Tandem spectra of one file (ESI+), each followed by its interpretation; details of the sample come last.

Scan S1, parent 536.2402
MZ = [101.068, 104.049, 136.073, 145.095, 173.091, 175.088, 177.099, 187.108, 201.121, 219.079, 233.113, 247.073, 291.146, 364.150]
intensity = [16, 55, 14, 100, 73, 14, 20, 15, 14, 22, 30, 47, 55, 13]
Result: Best ion formula, uncertain: C21H38N5O9S+. Confidence 0.50. Observed at 196 s.

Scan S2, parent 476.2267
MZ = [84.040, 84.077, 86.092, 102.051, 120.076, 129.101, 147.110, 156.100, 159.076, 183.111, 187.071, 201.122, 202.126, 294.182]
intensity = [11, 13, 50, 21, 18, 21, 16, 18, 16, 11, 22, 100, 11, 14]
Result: Small ions: 159.076 C6H11N2O3+. Observed at 201 s.

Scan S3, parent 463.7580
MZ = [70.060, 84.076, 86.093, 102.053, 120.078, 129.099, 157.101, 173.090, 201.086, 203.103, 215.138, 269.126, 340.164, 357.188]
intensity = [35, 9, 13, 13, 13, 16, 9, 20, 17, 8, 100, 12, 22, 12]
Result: Small ions: 157.101 C12H13+. Observed at 190 s.

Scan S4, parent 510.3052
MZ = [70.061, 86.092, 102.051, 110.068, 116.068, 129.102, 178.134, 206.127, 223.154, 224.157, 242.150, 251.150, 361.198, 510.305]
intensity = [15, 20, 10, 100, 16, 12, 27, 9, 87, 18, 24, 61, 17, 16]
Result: Likely formula C23H39N7O6 ([M+H]+, ion C23H40N7O6+). Confidence 0.72. Observed at 206 s.

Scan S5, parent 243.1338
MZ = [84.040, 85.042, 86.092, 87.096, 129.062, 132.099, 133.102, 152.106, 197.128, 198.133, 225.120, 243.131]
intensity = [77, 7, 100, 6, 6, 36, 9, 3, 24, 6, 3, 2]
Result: Losses from the precursor: CH2O2 to 197.128. Best ion formula, uncertain: C11H19N2O4+. This scan alone may not settle the call. Some main peaks are unassigned, so the spectrum may be mixed. Observed at 200 s.

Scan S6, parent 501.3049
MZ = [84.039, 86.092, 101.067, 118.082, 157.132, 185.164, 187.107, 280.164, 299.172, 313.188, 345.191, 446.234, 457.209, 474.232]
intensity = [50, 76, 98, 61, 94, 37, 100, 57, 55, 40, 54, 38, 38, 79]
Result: Unknown. Observed at 192 s.

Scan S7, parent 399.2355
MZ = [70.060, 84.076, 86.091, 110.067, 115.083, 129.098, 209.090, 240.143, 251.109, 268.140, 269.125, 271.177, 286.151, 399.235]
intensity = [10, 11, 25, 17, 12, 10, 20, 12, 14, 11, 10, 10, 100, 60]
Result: Likely formula C17H30N6O5 ([M+H]+, ion C17H31N6O5+). This scan alone may not settle the call. Confidence 0.71. Observed at 186 s.

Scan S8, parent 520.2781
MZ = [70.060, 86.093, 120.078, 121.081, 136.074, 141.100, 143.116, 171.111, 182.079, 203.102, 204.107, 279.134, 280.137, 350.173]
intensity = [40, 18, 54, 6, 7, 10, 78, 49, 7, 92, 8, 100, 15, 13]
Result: Likely formula C25H37N5O7 ([M+H]+, ion C25H38N5O7+). Confidence 0.72. Observed at 214 s.

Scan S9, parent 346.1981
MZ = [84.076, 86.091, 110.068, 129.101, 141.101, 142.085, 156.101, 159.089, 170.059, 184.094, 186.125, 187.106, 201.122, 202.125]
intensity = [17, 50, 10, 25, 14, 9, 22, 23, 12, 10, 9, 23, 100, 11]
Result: Likely formula C15H27N3O6 ([M+H]+, ion C15H28N3O6+). Confidence 0.95. Observed at 198 s.
Structure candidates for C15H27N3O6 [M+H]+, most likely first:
- Asp-Ile-Val, CCC(C)C(NC(=O)C(N)CC(=O)O)C(=O)NC(C(=O)O)C(C)C (0.15)
- Asp-Leu-Val, CC(C)CC(NC(=O)C(N)CC(=O)O)C(=O)NC(C(=O)O)C(C)C (0.12)
- something else (0.73)

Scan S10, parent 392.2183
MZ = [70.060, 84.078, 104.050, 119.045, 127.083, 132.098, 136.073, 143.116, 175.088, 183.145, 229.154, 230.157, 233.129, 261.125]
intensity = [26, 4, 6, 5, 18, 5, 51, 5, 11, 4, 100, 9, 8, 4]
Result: Tentatively Tyr-Pro-Ile, CCC(C)C(NC(=O)C1CCCN1C(=O)C(N)Cc1ccc(O)cc1)C(=O)O or a related isomer (C20H29N3O5, [M+H]+). Confidence 0.52. Observed at 210 s.
Structure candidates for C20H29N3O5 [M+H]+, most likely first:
- Tyr-Pro-Ile, CCC(C)C(NC(=O)C1CCCN1C(=O)C(N)Cc1ccc(O)cc1)C(=O)O (0.11)
- Tyr-Pro-Leu, CC(C)CC(NC(=O)C1CCCN1C(=O)C(N)Cc1ccc(O)cc1)C(=O)O (0.09)
- something else (0.80)

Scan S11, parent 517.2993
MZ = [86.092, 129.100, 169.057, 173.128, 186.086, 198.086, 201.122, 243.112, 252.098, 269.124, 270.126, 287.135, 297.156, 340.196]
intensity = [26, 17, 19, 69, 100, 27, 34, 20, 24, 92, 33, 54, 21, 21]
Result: Likely formula C22H40N6O8 ([M+H]+, ion C22H41N6O8+). Class: Carboxylic acids and derivatives. Confidence 0.89. Observed at 202 s.
Structure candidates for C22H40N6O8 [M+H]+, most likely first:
- CC(C)CC(NC(=O)C(NC(=O)C(NC(=O)C(CC(N)=O)NC(=O)C(C)N)C(C)O)C(C)C)C(=O)O (0.10)
- something else (0.90)

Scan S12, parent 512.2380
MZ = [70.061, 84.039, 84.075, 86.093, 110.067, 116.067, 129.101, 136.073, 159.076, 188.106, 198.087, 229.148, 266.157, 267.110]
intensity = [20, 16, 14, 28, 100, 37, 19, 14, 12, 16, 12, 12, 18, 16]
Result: Small ions: 159.076 C6H11N2O3+. Observed at 192 s.

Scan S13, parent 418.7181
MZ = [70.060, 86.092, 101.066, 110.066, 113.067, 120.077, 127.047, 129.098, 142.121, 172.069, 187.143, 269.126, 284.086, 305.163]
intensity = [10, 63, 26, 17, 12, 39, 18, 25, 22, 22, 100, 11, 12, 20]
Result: Unknown. Observed at 202 s.

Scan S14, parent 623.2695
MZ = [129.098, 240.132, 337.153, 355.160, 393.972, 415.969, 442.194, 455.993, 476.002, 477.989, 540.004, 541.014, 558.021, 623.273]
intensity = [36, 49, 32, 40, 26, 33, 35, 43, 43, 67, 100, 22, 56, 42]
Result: Best ion formula, uncertain: C27H39N6O11+. Observed at 95 s.

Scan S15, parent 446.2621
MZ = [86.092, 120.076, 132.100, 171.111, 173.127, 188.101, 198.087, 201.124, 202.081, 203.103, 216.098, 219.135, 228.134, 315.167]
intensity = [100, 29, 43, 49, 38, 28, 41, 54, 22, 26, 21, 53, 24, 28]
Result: Best ion formula, uncertain: C19H36N5O7+. Confidence 0.69. Observed at 196 s.

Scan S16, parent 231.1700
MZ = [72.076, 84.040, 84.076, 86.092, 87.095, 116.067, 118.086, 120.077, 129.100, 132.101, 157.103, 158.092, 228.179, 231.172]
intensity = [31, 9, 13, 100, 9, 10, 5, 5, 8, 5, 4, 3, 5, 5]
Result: Likely formula C11H22N2O3 ([M+H]+, ion C11H23N2O3+). Some main peaks are unassigned, so the spectrum may be mixed. Observed at 89 s.

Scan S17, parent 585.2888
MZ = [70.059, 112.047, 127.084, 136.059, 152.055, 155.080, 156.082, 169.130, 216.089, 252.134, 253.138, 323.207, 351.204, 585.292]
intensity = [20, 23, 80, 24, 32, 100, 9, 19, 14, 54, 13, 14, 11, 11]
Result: Likely formula C25H40N6O10 ([M+H]+, ion C25H41N6O10+). Confidence 0.72. Observed at 171 s.
Structure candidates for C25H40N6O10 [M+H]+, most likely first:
- CC(C)C(NC(=O)C1CCCN1C(=O)C1CCCN1C(=O)CN)C(=O)NC(CO)C(=O)NC(CCC(=O)O)C(=O)O (in silico) (0.18)
- something else (0.82)

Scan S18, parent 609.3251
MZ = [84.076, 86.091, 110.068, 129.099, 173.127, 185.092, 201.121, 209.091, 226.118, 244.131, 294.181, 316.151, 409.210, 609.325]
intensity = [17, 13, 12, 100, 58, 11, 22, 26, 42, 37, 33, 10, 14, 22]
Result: Likely formula C28H44N6O9 ([M+H]+, ion C28H45N6O9+). Confidence 0.96. Observed at 200 s.
Structure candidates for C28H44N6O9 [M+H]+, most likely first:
- CC(C)CC(NC(=O)C(N)CO)C(=O)NC(CC(=O)O)C(=O)NC(CCCCN)C(=O)NC(Cc1ccccc1)C(=O)O (in silico) (0.07)
- CCC(C)C(NC(=O)C(N)CO)C(=O)NC(CC(=O)O)C(=O)NC(CCCCN)C(=O)NC(Cc1ccccc1)C(=O)O (in silico) (0.06)
- something else (0.87)

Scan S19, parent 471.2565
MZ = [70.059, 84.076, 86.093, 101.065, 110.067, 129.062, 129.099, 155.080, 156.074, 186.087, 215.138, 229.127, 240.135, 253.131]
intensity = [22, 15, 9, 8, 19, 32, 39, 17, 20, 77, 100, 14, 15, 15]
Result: Likely formula C20H34N6O7 ([M+H]+, ion C20H35N6O7+). Class: Polypeptides. Confidence 0.74. Observed at 171 s.

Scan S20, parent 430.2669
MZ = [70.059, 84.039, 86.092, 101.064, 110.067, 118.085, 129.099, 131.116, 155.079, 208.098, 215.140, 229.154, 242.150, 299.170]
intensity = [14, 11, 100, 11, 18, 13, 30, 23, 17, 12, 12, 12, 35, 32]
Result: Best ion formula, uncertain: C19H36N5O6+. Observed at 183 s.

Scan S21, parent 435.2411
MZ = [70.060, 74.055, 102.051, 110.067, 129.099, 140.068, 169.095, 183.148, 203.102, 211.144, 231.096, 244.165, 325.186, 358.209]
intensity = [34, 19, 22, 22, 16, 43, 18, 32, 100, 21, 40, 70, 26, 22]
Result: Reads as magnesium adduct ion (MgC15H38N3O8Na+). Confidence 0.59. Observed at 182 s.

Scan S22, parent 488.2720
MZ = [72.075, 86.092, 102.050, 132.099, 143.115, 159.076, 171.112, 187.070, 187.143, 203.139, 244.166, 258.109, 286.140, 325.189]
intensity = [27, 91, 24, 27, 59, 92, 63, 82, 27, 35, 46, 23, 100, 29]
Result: Best ion formula, uncertain: C21H38N5O8+. Confidence 0.65. Observed at 198 s.

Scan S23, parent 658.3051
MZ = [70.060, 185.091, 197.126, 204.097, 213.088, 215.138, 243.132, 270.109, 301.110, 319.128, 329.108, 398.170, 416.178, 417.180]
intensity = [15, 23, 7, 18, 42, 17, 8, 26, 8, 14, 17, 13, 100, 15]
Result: Tentatively CC(C)CC(NC(=O)C(N)CCC(=O)O)C(=O)N1CCCC1C(=O)NC(CC(=O)O)C(=O)NCC(=O)NC(CCC(N)=O)C(=O)O or a related isomer (C27H43N7O12, [M+H]+). Confidence 0.51. Observed at 177 s.
Structure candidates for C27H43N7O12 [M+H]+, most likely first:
- CC(C)CC(NC(=O)C(N)CCC(=O)O)C(=O)N1CCCC1C(=O)NC(CC(=O)O)C(=O)NCC(=O)NC(CCC(N)=O)C(=O)O (0.13)
- CCC(C)C(NC(=O)C(N)CCC(=O)O)C(=O)N1CCCC1C(=O)NC(CC(=O)O)C(=O)NCC(=O)NC(CCC(N)=O)C(=O)O (in silico) (0.06)
- something else (0.81)

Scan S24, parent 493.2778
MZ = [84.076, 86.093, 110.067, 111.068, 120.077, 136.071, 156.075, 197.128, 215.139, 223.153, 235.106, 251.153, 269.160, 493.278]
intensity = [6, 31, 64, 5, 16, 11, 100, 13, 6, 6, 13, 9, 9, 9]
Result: Best ion formula, uncertain: C23H37N6O6+. Confidence 0.54. Observed at 217 s.

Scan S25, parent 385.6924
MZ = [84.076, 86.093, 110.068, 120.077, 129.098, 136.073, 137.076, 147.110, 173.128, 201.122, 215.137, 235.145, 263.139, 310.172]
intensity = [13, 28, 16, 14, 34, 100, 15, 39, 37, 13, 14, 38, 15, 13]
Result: Not annotated. Observed at 204 s.

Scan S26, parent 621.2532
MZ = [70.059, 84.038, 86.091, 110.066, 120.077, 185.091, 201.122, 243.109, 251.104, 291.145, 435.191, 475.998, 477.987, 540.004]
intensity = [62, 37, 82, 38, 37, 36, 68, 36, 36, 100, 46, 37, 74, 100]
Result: Best ion formula, uncertain: C27H37N6O11+. Class: Polypeptides. This scan alone may not settle the call. Confidence 0.90. Observed at 197 s.

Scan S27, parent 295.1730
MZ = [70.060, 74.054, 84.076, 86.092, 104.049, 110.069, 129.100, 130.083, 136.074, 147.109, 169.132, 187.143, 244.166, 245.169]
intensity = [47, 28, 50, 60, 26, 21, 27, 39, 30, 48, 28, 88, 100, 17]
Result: No annotation. Observed at 179 s.

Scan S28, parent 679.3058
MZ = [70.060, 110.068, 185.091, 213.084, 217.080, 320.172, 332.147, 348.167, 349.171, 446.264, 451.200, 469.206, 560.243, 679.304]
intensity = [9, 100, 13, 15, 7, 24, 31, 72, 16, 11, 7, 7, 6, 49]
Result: Best ion formula, uncertain: C29H43N8O11+. Confidence 0.65. Observed at 176 s.
Structure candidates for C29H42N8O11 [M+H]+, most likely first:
- CC(C)C(NC(=O)C1CCC(=O)N1)C(=O)NC(Cc1cnc[nH]1)C(=O)N1CCCC1C(=O)NC(CC(=O)O)C(=O)NC(C(=O)O)C(C)O (in silico) (0.11)
- something else (0.89)

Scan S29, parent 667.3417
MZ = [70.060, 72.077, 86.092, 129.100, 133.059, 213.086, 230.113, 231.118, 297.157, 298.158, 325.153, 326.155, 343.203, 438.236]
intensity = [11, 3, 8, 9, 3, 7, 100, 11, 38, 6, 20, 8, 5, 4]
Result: Best ion formula, uncertain: C29H47N8O10+. Confidence 0.54. Observed at 217 s.

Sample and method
Sample origin: Homo sapiens
Mass spectrometer: maXis
Method: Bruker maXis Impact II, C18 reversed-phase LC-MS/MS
Material: sputum
Clinical group: cystic fibrosis
Extract: ethyl acetate and methanol
Study: Longitudinal CF Sputum Samples
